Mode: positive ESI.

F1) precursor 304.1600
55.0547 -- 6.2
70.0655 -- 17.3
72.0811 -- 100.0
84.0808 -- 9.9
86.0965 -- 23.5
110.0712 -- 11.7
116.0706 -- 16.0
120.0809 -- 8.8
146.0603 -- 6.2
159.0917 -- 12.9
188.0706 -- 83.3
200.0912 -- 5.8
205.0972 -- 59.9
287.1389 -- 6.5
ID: Fragments with one fitting formula: 159.0917 C10H11N2+, 110.0712 C5H8N3+, 86.0965 C5H12N+, 84.0808 C5H10N+, 72.0811 C4H10N+, 70.0655 C4H8N+, 55.0547 C4H7+. Commonly read as 86.0965 (leucine or isoleucine immonium), 70.0655 (proline immonium), though other structures fit. Retention 1.7 min.

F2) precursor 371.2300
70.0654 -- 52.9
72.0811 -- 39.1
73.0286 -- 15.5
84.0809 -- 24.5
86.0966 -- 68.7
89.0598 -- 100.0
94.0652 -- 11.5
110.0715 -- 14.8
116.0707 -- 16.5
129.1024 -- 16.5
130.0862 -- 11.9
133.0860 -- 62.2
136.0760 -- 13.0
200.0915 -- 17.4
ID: Fragments with one fitting formula: 136.0760 C8H10NO+, 133.0860 C6H13O3+, 130.0862 C6H12NO2+, 129.1024 C6H13N2O+, 116.0707 C5H10NO2+, 94.0652 C6H8N+, 89.0598 C4H9O2+, 86.0966 C5H12N+, 84.0809 C5H10N+, 73.0286 C3H5O2+, 72.0811 C4H10N+, 70.0654 C4H8N+. Commonly read as 133.0860 (polyethylene glycol unit), 89.0598 (polyethylene glycol unit), 86.0966 (leucine or isoleucine immonium), though other structures fit. Retention 1.7 min.

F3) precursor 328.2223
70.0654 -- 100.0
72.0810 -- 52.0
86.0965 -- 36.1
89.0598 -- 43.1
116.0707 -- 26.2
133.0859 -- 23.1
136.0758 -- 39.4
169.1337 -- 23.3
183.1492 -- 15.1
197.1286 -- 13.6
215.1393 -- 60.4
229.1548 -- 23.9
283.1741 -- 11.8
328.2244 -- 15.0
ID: Tentatively Ile-Pro-Val, CCC(C)C(N)C(=O)N1CCCC1C(=O)NC(C(=O)O)C(C)C or a related isomer (C16H29N3O4, [M+H]+). Retention 1.8 min.
Fragment ions: 328.2244 = C16H30N3O4+ (precursor) | 229.1548 = C11H21N2O3+ | 215.1393 = C10H19N2O3+ | 197.1286 = C10H17N2O2+ | 183.1492 = C10H19N2O+ | 169.1337 = C9H17N2O+ | 136.0758 = C8H10NO+ | 116.0707 = C5H10NO2+ | 86.0965 = C5H12N+ | 72.0810 = C4H10N+ | 70.0654 = C4H8N+
Chance of each structure for C16H29N3O4 [M+H]+: 18% Diprotin B, CC(C)CC(NC(=O)C1CCCN1C(=O)C(N)C(C)C)C(=O)O | 12% CCC(C)C(NC(=O)C1CCCN1C(=O)C(N)C(C)C)C(=O)O | 11% Ile-Pro-Val, CCC(C)C(N)C(=O)N1CCCC1C(=O)NC(C(=O)O)C(C)C | 4% Leu-Pro-Val, CC(C)CC(N)C(=O)N1CCCC1C(=O)NC(C(=O)O)C(C)C | 55% something else

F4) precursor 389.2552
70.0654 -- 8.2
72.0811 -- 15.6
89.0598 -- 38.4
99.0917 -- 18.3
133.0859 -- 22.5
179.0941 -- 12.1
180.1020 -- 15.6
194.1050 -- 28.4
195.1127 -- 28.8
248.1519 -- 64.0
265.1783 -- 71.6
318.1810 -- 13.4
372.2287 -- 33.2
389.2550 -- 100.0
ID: Neutral losses: NH3 to 372.2287. Fragments with one fitting formula: 133.0859 C6H13O3+, 99.0917 C5H11N2+, 89.0598 C4H9O2+, 72.0811 C4H10N+, 70.0654 C4H8N+. Commonly read as 133.0859 (polyethylene glycol unit), 89.0598 (polyethylene glycol unit), though other structures fit. Retention 1.8 min.

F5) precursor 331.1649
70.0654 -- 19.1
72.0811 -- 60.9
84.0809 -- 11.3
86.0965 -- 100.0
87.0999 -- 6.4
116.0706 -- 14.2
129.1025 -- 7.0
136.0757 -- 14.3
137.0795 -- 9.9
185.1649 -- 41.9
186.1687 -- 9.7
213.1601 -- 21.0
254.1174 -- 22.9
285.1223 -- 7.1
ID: Tentative formulas, best first: C18H23N2O4+ 0.62. Top candidate: [M+H]+ of C18H22N2O4. Under C18H23N2O4+: peaks explained: 285.1223 C16H17N2O3+, 254.1174 C16H16NO2+, 136.0757 C8H10NO+, 129.1025 C6H13N2O+, 116.0706 C5H10NO2+, 86.0965 C5H12N+, 84.0809 C5H10N+, 72.0811 C4H10N+, 70.0654 C4H8N+. Retention 1.8 min.

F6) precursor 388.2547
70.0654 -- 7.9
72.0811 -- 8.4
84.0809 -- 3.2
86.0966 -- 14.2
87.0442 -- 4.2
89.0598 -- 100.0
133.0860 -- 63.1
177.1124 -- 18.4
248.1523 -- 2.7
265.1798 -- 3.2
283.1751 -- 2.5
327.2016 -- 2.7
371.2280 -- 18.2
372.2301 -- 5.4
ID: [M+NH4]+ of C16H34O9, probably Octaethylene glycol, OCCOCCOCCOCCOCCOCCOCCOCCO. Likely class: Organooxygen compounds. Retention 1.8 min.
Fragment ions: 371.2280 = C16H35O9+ | 177.1124 = C8H17O4+ | 133.0860 = C6H13O3+ | 89.0598 = C4H9O2+ | 87.0442 = C4H7O2+
Chance of each structure for C16H34O9 [M+NH4]+: 88% Octaethylene glycol, OCCOCCOCCOCCOCCOCCOCCOCCO | 12% something else

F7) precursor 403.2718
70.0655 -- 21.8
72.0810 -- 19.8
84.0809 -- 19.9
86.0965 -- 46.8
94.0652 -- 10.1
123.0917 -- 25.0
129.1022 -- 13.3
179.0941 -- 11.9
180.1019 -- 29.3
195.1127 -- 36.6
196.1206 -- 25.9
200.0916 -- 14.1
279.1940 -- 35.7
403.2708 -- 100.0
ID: Fragments with one fitting formula: 129.1022 C6H13N2O+, 123.0917 C7H11N2+, 94.0652 C6H8N+, 86.0965 C5H12N+, 84.0809 C5H10N+, 72.0810 C4H10N+, 70.0655 C4H8N+. Commonly read as 86.0965 (leucine or isoleucine immonium), 84.0809 (lysine or pipecolate immonium), 70.0655 (proline immonium), though other structures fit. Tentative formulas, best first: C22H35N4O3+ 0.34. Retention 1.8 min.

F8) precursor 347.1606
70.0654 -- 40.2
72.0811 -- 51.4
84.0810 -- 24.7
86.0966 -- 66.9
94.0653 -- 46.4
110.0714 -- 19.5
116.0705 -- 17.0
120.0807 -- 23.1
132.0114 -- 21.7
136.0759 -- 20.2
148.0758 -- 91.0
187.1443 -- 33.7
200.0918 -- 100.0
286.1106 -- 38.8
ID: Tentative composition C18H23N2O5+. Another ion of the same compound would help confirm this. Retention 1.9 min.
Fragment ions: 200.0918 = C9H14NO4+ | 148.0758 = C9H10NO+ | 136.0759 = C8H10NO+ | 120.0807 = C8H10N+ | 116.0705 = C5H10NO2+ | 94.0653 = C6H8N+ | 86.0966 = C5H12N+ | 84.0810 = C5H10N+ | 72.0811 = C4H10N+ | 70.0654 = C4H8N+

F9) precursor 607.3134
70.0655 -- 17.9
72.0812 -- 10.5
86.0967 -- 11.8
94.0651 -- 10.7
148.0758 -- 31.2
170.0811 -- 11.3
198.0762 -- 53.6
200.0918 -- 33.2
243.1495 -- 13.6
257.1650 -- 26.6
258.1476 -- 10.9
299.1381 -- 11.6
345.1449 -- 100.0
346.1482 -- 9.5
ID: Fragments with one fitting formula: 94.0651 C6H8N+, 86.0967 C5H12N+, 72.0812 C4H10N+, 70.0655 C4H8N+. Commonly read as 70.0655 (proline immonium), though other structures fit. Tentative formulas, best first: C33H43N4O7+ 0.12; C38H43N2O5+ 0.08. Retention 1.9 min.

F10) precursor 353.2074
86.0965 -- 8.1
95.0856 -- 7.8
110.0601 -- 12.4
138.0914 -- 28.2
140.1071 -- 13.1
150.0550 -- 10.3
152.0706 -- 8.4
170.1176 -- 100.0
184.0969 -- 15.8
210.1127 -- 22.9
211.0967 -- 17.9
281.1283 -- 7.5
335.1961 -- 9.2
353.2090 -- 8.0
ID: Tentative formulas, best first: C18H29N2O5+ 0.88. Top candidate: [M+H]+ of C18H28N2O5. Under C18H29N2O5+: main product ions: 335.1961 C18H27N2O4+, 211.0967 C11H15O4+, 210.1127 C11H16NO3+, 184.0969 C9H14NO3+, 170.1176 C9H16NO2+, 152.0706 C8H10NO2+, 150.0550 C8H8NO2+, 140.1071 C8H14NO+, 138.0914 C8H12NO+, 110.0601 C6H8NO+, 95.0856 C7H11+, 86.0965 C5H12N+. Retention 1.9 min.

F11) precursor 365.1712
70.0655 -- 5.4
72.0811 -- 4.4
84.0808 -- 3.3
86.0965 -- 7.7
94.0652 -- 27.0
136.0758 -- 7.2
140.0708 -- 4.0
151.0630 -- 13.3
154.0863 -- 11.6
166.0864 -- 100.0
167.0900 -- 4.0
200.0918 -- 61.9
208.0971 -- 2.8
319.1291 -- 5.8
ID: Tentative composition C18H25N2O6+. Retention 1.9 min.
Fragment ions: 319.1291 = C16H19N2O5+ | 200.0918 = C9H14NO4+ | 166.0864 = C9H12NO2+ | 154.0863 = C8H12NO2+ | 151.0630 = C8H9NO2+• | 140.0708 = C7H10NO2+ | 136.0758 = C8H10NO+ | 94.0652 = C6H8N+ | 86.0965 = C5H12N+ | 72.0811 = C4H10N+ | 70.0655 = C4H8N+

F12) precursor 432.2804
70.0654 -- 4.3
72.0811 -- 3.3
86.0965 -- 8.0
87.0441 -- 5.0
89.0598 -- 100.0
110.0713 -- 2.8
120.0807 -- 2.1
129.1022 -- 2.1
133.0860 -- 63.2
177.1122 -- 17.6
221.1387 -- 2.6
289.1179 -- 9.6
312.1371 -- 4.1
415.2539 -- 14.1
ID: [M+NH4]+ of C18H38O10, probably Nonaethylene glycol, OCCOCCOCCOCCOCCOCCOCCOCCOCCO. Retention 1.9 min.
Fragment ions: 415.2539 = C18H39O10+ | 177.1122 = C8H17O4+ | 133.0860 = C6H13O3+ | 89.0598 = C4H9O2+ | 87.0441 = C4H7O2+
Chance of each structure for C18H38O10 [M+NH4]+: 86% Nonaethylene glycol, OCCOCCOCCOCCOCCOCCOCCOCCOCCO | 14% something else

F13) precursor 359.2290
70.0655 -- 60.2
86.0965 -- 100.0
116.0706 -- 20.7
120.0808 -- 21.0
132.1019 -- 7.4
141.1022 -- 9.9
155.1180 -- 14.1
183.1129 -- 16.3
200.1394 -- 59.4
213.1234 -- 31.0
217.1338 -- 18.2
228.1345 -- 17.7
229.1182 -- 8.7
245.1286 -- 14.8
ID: Tentatively Asn-Leu-Ile, CCC(C)C(NC(=O)C(CC(C)C)NC(=O)C(N)CC(N)=O)C(=O)O or a related isomer (C16H30N4O5, [M+H]+). Retention 1.9 min.
Fragment ions: 245.1286 = C14H17N2O2+ | 229.1182 = C10H17N2O4+ | 228.1345 = C10H18N3O3+ | 217.1338 = C13H17N2O+ | 213.1234 = C10H17N2O3+ | 200.1394 = C9H18N3O2+ | 183.1129 = C9H15N2O2+ | 155.1180 = C8H15N2O+ | 141.1022 = C7H13N2O+ | 132.1019 = C6H14NO2+ | 120.0808 = C8H10N+ | 116.0706 = C5H10NO2+ | 86.0965 = C5H12N+ | 70.0655 = C4H8N+

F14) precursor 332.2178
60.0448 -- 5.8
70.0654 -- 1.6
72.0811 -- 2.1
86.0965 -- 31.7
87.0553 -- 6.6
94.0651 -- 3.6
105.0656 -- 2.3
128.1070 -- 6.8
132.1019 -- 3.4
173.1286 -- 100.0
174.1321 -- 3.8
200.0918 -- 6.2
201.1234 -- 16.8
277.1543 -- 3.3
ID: Tentatively Ser-Ile-Leu, CCC(C)C(NC(=O)C(N)CO)C(=O)NC(CC(C)C)C(=O)O or a related isomer (C15H29N3O5, [M+H]+). Likely class: Carboxylic acids and derivatives. Retention 1.9 min.
Fragment ions: 201.1234 = C9H17N2O3+ | 200.0918 = C9H14NO4+ | 173.1286 = C8H17N2O2+ | 128.1070 = C7H14NO+ | 87.0553 = C3H7N2O+ | 86.0965 = C5H12N+ | 60.0448 = C2H6NO+
Chance of each structure for C15H29N3O5 [M+H]+: 16% Ser-Ile-Ile, CCC(C)C(NC(=O)C(NC(=O)C(N)CO)C(C)CC)C(=O)O | 10% Ser-Ile-Leu, CCC(C)C(NC(=O)C(N)CO)C(=O)NC(CC(C)C)C(=O)O | 4% Ser-Leu-Leu, CC(C)CC(NC(=O)C(CC(C)C)NC(=O)C(N)CO)C(=O)O | 4% Ser-Leu-Ile, CCC(C)C(NC(=O)C(CC(C)C)NC(=O)C(N)CO)C(=O)O | 66% something else

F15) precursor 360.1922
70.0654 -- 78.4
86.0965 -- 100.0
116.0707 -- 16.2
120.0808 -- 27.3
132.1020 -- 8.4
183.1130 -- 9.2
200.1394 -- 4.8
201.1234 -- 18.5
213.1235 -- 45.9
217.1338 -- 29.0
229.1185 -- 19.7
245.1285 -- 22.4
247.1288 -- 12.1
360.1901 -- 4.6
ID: Likely Phe-Pro-Pro, NC(Cc1ccccc1)C(=O)N1CCCC1C(=O)N1CCCC1C(=O)O or a close isomer (C19H25N3O4, [M+H]+). Retention 1.9 min.
Fragment ions: 360.1901 = C19H26N3O4+ (precursor) | 245.1285 = C14H17N2O2+ | 229.1185 = C10H17N2O4+ | 217.1338 = C13H17N2O+ | 213.1235 = C10H17N2O3+ | 201.1234 = C9H17N2O3+ | 200.1394 = C9H18N3O2+ | 183.1130 = C9H15N2O2+ | 132.1020 = C6H14NO2+ | 120.0808 = C8H10N+ | 116.0707 = C5H10NO2+ | 86.0965 = C5H12N+ | 70.0654 = C4H8N+
Chance of each structure for C19H25N3O4 [M+H]+: 72% Phe-Pro-Pro, NC(Cc1ccccc1)C(=O)N1CCCC1C(=O)N1CCCC1C(=O)O | 28% something else

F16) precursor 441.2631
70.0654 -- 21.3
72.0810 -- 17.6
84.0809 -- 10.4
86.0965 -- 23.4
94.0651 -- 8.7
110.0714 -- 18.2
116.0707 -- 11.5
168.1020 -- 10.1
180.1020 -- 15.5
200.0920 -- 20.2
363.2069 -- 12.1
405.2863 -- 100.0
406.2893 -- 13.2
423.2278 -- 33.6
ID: Neutral losses: HCl to 405.2863. Fragments with one fitting formula: 116.0707 C5H10NO2+, 110.0714 C5H8N3+, 94.0651 C6H8N+, 86.0965 C5H12N+, 84.0809 C5H10N+, 72.0810 C4H10N+, 70.0654 C4H8N+. Commonly read as 110.0714 (histidine immonium), 86.0965 (leucine or isoleucine immonium), 70.0654 (proline immonium), though other structures fit. Retention 1.9 min.

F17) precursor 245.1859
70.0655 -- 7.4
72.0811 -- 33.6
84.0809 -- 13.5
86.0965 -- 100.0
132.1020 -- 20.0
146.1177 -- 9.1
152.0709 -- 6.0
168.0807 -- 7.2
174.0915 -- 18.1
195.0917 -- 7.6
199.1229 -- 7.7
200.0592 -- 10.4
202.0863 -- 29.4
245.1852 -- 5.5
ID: C12H25N2O3+; most likely C12H24N2O3 as [M+H]+. No structure assigned. Likely class: Carboxylic acids and derivatives. Retention 1.9 min.
Fragment ions: 245.1852 = C12H25N2O3+ (precursor) | 146.1177 = C7H16NO2+ | 132.1020 = C6H14NO2+ | 86.0965 = C5H12N+ | 84.0809 = C5H10N+ | 72.0811 = C4H10N+ | 70.0655 = C4H8N+
Chance of each structure for C12H24N2O3 [M+H]+: 15% H-Leu-Ile-OH, CCC(C)C(NC(=O)C(N)CC(C)C)C(=O)O | 9% Isoleucylisoleucine, CCC(C)C(N)C(=O)NC(C(=O)O)C(C)CC | 76% something else

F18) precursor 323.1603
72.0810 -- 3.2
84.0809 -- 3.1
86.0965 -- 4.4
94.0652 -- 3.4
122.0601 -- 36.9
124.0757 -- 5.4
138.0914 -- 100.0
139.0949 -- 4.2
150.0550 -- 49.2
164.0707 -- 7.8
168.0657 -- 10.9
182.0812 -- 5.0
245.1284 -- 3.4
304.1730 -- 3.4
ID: Tentative composition C16H23N2O5+. A better scan would help confirm this. Retention 2.0 min.
Fragment ions: 182.0812 = C9H12NO3+ | 168.0657 = C8H10NO3+ | 164.0707 = C9H10NO2+ | 150.0550 = C8H8NO2+ | 138.0914 = C8H12NO+ | 124.0757 = C7H10NO+ | 122.0601 = C7H8NO+ | 86.0965 = C5H12N+

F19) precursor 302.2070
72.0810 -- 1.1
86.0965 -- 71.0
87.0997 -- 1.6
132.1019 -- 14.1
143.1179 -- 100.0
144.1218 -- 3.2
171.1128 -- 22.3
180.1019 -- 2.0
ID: Tentatively Gly-Leu-Ile, CCC(C)C(NC(=O)C(CC(C)C)NC(=O)CN)C(=O)O or a related isomer (C14H27N3O4, [M+H]+). Retention 2.0 min.
Fragment ions: 171.1128 = C8H15N2O2+ | 143.1179 = C7H15N2O+ | 132.1019 = C6H14NO2+ | 86.0965 = C5H12N+
Chance of each structure for C14H27N3O4 [M+H]+: 17% Gly-Ile-Ile, CCC(C)C(NC(=O)C(NC(=O)CN)C(C)CC)C(=O)O | 5% Gly-Leu-Ile, CCC(C)C(NC(=O)C(CC(C)C)NC(=O)CN)C(=O)O | 4% Gly-Ile-Leu, CCC(C)C(NC(=O)CN)C(=O)NC(CC(C)C)C(=O)O | 74% something else

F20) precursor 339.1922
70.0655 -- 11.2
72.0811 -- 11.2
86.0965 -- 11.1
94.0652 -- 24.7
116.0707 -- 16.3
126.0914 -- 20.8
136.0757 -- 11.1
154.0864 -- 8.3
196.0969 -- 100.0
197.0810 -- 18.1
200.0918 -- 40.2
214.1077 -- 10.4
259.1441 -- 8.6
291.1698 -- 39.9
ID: Fragments with one fitting formula: 154.0864 C8H12NO2+, 136.0757 C8H10NO+, 126.0914 C7H12NO+, 116.0707 C5H10NO2+, 94.0652 C6H8N+, 86.0965 C5H12N+, 72.0811 C4H10N+, 70.0655 C4H8N+. Tentative formulas, best first: C17H27N2O5+ 0.18. Retention 2.0 min.

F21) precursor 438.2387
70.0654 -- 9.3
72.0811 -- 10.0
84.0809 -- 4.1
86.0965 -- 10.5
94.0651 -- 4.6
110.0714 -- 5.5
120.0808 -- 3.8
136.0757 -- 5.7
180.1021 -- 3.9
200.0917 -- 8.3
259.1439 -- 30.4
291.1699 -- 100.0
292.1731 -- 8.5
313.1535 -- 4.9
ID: Tentative composition C25H32N3O4+. Retention 2.0 min.
Fragment ions: 313.1535 = C18H21N2O3+ | 291.1699 = C16H23N2O3+ | 259.1439 = C15H19N2O2+ | 200.0917 = C9H14NO4+ | 136.0757 = C8H10NO+ | 110.0714 = C5H8N3+ | 94.0651 = C6H8N+ | 86.0965 = C5H12N+ | 84.0809 = C5H10N+ | 72.0811 = C4H10N+ | 70.0654 = C4H8N+
Chance of each structure for C25H31N3O4 [M+H]+: 35% O=C(Nc1ccccc1)C1OC(CCN2CC3CC(C2)c2cccc(=O)n2C3)CCC1O | 65% something else

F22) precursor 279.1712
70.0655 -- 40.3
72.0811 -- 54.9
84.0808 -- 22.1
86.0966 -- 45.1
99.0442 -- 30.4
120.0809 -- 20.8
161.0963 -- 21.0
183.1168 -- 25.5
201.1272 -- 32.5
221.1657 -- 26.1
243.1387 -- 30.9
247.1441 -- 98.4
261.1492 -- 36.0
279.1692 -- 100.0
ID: The ion is C15H23N2O3+. Likely class: Carboxylic acids and derivatives. A better scan would help confirm this. Retention 2.0 min.
Fragment ions: 279.1692 = C15H23N2O3+ (precursor) | 247.1441 = C14H19N2O2+ | 221.1657 = C13H21N2O+ | 201.1272 = C14H17O+ | 183.1168 = C14H15+ | 161.0963 = C11H13O+ | 120.0809 = C8H10N+ | 99.0442 = C5H7O2+ | 86.0966 = C5H12N+ | 84.0808 = C5H10N+ | 72.0811 = C4H10N+ | 70.0655 = C4H8N+

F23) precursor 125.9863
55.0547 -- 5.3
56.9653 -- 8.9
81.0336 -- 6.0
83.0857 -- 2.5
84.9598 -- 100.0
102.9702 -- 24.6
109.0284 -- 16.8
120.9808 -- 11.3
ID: Reads as calcium adduct ion (CaC3H4NO2+). Retention 2.0 min.

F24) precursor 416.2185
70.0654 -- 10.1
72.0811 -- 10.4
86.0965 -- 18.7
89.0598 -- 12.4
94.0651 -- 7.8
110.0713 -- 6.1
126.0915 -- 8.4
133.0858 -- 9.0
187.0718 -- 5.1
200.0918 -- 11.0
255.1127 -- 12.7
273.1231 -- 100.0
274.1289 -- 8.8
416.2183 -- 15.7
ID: Fragments with one fitting formula: 126.0915 C7H12NO+, 110.0713 C5H8N3+, 94.0651 C6H8N+, 89.0598 C4H9O2+, 86.0965 C5H12N+, 72.0811 C4H10N+, 70.0654 C4H8N+. Commonly read as 86.0965 (leucine or isoleucine immonium), though other structures fit. Tentative formulas, best first: C22H30N3O5+ 0.11. Retention 2.1 min.

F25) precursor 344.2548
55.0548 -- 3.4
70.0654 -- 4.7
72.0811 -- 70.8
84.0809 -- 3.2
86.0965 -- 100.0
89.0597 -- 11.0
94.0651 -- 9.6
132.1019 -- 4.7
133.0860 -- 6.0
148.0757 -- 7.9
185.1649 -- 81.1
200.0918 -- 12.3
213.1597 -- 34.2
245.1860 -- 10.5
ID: Tentatively Val-Leu-Ile, CCC(C)C(NC(=O)C(CC(C)C)NC(=O)C(N)C(C)C)C(=O)O or a related isomer (C17H33N3O4, [M+H]+). Likely class: Polypeptides. Retention 2.1 min.
Fragment ions: 245.1860 = C12H25N2O3+ | 213.1597 = C11H21N2O2+ | 200.0918 = C9H14NO4+ | 185.1649 = C10H21N2O+ | 148.0757 = C9H10NO+ | 132.1019 = C6H14NO2+ | 94.0651 = C6H8N+ | 86.0965 = C5H12N+ | 72.0811 = C4H10N+ | 70.0654 = C4H8N+
Chance of each structure for C17H33N3O4 [M+H]+: 6% Val-Ile-Ile, CCC(C)C(NC(=O)C(NC(=O)C(N)C(C)C)C(C)CC)C(=O)O | 4% Val-Ile-Leu, CCC(C)C(NC(=O)C(N)C(C)C)C(=O)NC(CC(C)C)C(=O)O | 3% Val-Leu-Ile, CCC(C)C(NC(=O)C(CC(C)C)NC(=O)C(N)C(C)C)C(=O)O | 87% something else

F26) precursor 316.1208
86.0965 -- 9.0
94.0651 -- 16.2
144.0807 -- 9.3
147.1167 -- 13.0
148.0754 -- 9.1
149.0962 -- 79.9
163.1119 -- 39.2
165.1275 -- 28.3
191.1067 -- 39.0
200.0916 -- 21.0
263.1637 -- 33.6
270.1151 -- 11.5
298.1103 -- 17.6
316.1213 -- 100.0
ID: C14H22NO5S+; most likely C14H21NO5S as [M+H]+. No structure assigned. Retention 2.2 min.
Fragment ions: 316.1213 = C14H22NO5S+ (precursor) | 298.1103 = C14H20NO4S+ | 270.1151 = C13H20NO3S+ | 200.0916 = C9H14NO4+ | 191.1067 = C12H15O2+ | 165.1275 = C11H17O+ | 163.1119 = C11H15O+ | 149.0962 = C10H13O+ | 148.0754 = C9H10NO+ | 147.1167 = C11H15+ | 144.0807 = C10H10N+ | 94.0651 = C6H8N+ | 86.0965 = C5H12N+

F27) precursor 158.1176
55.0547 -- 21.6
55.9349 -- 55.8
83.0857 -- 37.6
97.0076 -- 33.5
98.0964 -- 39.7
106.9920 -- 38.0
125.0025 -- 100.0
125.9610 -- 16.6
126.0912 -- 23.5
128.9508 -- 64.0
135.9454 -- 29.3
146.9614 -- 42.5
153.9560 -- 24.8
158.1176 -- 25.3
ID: The ion is C8H16NO2+. A better scan would help confirm this. Much of the strong signal is not assigned to this ion. Retention 2.2 min.

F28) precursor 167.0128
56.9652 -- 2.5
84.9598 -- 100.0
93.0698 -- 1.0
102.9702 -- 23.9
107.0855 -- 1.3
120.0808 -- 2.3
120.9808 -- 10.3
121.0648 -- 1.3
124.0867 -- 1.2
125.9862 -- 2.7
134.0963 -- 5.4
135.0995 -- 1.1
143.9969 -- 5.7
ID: Likely inorganic or metal-containing ion. Retention 2.2 min.

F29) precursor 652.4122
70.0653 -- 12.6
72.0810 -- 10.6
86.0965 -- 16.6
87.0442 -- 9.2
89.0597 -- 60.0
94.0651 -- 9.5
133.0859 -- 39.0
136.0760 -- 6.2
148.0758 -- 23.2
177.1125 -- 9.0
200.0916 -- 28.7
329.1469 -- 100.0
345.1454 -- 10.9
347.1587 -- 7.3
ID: Tentative composition C28H62NO15+. Retention 2.2 min.
Fragment ions: 329.1469 = C15H23NO7+• | 200.0916 = C9H14NO4+ | 177.1125 = C8H17O4+ | 133.0859 = C6H13O3+ | 89.0597 = C4H9O2+ | 87.0442 = C4H7O2+

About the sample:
Source given for the study: environmental samples
Mass spectrometer: Q Exactive
Preparation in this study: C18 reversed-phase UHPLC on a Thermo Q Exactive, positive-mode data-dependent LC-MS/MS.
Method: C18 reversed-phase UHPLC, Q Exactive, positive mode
Data set: EMP 500 Metabolomics
